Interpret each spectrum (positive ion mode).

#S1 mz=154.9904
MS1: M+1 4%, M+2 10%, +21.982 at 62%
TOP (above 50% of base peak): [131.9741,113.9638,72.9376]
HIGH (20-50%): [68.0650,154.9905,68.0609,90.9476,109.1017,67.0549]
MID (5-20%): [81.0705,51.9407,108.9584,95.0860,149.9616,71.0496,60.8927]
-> Likely inorganic or metal-containing ion. Estimated probability 0.80. RT = 403 s CE 30.

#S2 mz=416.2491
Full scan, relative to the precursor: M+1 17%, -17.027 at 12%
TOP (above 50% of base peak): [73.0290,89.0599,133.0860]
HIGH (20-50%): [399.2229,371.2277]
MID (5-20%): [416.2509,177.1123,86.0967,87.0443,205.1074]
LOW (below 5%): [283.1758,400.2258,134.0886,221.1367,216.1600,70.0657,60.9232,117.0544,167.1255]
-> Likely formula C17H34O10 ([M+NH4]+, ion C17H38NO10+). Class: Carboxylic acids and derivatives. Estimated probability 0.87. RT = 404 s CE 30.
Chance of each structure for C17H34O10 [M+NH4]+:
  O=COCCOCCOCCOCCOCCOCCOCCOCCO (in silico) 0.21
  other 0.79

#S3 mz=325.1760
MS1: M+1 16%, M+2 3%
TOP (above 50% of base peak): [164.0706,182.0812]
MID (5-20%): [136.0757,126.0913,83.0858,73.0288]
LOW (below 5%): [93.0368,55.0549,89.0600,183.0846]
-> Ion formula probably C16H25N2O5+. The call may need more than this one scan. Estimated probability 0.72. RT = 408 s CE 30.

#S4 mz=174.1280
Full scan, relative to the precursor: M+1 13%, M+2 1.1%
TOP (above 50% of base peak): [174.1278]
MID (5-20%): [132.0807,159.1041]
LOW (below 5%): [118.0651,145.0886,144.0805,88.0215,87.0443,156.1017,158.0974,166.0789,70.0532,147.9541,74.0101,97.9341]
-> [M+H]+ of C12H15N; best candidate, uncertain: 2,2,4-Trimethyl-1,2-dihydroquinoline, CC1=CC(C)(C)Nc2ccccc21. Class: Quinolines and derivatives. Estimated probability 0.64. RT = 410 s CE 30.
Chance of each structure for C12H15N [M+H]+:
  2,2,4-Trimethyl-1,2-dihydroquinoline, CC1=CC(C)(C)Nc2ccccc21 0.64
  other 0.36

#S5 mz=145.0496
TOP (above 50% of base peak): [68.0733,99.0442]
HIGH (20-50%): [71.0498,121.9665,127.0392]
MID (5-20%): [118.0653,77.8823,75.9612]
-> Composition C6H9O4+; not identified further. This scan alone may not settle the call. Some main peaks are unassigned, so the spectrum may be mixed. The spectrum may be mixed. RT = 411 s CE 30.

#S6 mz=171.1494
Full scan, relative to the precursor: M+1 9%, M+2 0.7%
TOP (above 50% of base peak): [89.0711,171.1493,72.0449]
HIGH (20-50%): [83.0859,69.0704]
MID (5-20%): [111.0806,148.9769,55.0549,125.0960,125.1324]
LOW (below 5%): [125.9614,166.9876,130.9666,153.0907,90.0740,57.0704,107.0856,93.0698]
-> [M+H]+ of C9H18N2O; a weak lead is 3-Cyclohexyl-1,1-dimethylurea, CN(C)C(=O)NC1CCCCC1 or something close to it. Estimated probability 0.56. RT = 419 s CE 30.
Chance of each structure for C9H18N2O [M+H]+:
  3-Cyclohexyl-1,1-dimethylurea, CN(C)C(=O)NC1CCCCC1 0.30
  other 0.70

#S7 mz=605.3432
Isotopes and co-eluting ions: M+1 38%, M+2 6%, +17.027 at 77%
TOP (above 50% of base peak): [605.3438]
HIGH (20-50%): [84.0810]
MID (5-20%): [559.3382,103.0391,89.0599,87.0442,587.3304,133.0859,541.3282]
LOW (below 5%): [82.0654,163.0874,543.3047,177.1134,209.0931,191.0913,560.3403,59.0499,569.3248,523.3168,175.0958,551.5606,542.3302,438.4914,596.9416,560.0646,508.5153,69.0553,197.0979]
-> Ion formula probably C32H49N2O9+. Estimated probability 0.51. RT = 421 s CE 30.

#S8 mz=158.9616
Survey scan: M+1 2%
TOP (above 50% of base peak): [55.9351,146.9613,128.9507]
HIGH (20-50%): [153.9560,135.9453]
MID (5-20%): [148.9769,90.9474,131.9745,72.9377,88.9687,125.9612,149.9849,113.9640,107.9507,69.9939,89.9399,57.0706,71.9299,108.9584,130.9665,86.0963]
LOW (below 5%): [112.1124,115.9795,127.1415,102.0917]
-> Likely inorganic or metal-containing ion. Estimated probability 0.80. RT = 423 s CE 30.

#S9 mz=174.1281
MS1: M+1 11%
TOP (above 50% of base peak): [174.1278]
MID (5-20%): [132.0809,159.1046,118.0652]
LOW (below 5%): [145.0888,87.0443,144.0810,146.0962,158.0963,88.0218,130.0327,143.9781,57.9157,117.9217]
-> [M+H]+ of C12H15N; best candidate, uncertain: 2,2,4-Trimethyl-1,2-dihydroquinoline, CC1=CC(C)(C)Nc2ccccc21. Class: Quinolines and derivatives. Estimated probability 0.65. RT = 425 s CE 30.
Chance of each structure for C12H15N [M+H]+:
  2,2,4-Trimethyl-1,2-dihydroquinoline, CC1=CC(C)(C)Nc2ccccc21 0.65
  other 0.35

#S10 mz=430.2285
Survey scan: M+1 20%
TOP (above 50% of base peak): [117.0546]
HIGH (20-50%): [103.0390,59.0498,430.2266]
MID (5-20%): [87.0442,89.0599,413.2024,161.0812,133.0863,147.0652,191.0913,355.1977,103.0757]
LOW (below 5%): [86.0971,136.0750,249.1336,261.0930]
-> [M+NH4]+ of C17H32O11, probably COC(=O)COCCOCCOCCOCCOCCOCCOCC(=O)O. Class: Carboxylic acids and derivatives. Estimated probability 0.72. RT = 428 s CE 30.
Chance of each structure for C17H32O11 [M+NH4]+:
  COC(=O)COCCOCCOCCOCCOCCOCCOCC(=O)O 0.72
  other 0.28

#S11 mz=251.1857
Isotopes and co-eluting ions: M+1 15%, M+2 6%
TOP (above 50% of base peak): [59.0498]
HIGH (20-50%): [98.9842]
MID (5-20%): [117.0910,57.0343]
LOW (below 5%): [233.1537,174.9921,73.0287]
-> [M+H]+ of C12H26O5; best candidate, uncertain: Tetrapropylene glycol, CC(O)COC(C)COC(C)COC(C)CO. Class: Organooxygen compounds. Estimated probability 0.52. RT = 438 s CE 30.
Chance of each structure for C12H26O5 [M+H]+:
  Tetrapropylene glycol, CC(O)COC(C)COC(C)COC(C)CO 0.52
  CC(O)COCC(C)OC(C)COCC(C)O 0.07
  1-[2-[2-(2-hydroxypropoxy)propoxy]propoxy]propan-2-ol, CC(O)COCC(C)OCC(C)OCC(C)O 0.06
  3-[3-[3-(3-hydroxypropoxy)propoxy]propoxy]propan-1-ol, OCCCOCCCOCCCOCCCO 0.04
  other 0.31

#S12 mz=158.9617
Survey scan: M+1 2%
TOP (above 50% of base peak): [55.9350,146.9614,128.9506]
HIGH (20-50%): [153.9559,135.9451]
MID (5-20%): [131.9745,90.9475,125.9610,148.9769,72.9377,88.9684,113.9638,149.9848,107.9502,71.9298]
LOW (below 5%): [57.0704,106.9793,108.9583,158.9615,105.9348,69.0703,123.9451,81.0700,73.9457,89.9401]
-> Likely inorganic or metal-containing ion. Estimated probability 0.80. RT = 439 s CE 30.

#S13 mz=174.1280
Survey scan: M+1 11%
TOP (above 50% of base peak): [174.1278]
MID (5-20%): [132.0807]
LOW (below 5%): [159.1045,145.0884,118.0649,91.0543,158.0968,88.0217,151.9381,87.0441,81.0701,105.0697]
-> [M+H]+ of C12H15N; best candidate, uncertain: 2,2,4-Trimethyl-1,2-dihydroquinoline, CC1=CC(C)(C)Nc2ccccc21. Class: Quinolines and derivatives. Estimated probability 0.64. RT = 441 s CE 30.
Chance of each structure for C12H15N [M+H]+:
  2,2,4-Trimethyl-1,2-dihydroquinoline, CC1=CC(C)(C)Nc2ccccc21 0.64
  other 0.36

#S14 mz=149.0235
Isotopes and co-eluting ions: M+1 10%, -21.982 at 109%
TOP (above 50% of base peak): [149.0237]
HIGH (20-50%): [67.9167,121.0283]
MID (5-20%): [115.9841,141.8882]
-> Ion formula probably C8H5O3+. RT = 441 s CE 30.

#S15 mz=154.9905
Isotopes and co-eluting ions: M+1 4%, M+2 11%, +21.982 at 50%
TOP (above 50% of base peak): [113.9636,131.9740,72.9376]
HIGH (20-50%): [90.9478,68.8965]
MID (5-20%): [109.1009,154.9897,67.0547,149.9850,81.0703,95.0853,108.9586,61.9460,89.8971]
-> Likely inorganic or metal-containing ion. Estimated probability 0.80. RT = 443 s CE 30.

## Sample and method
Mass spectrometer: Thermo Scientific Q Exactive Plus
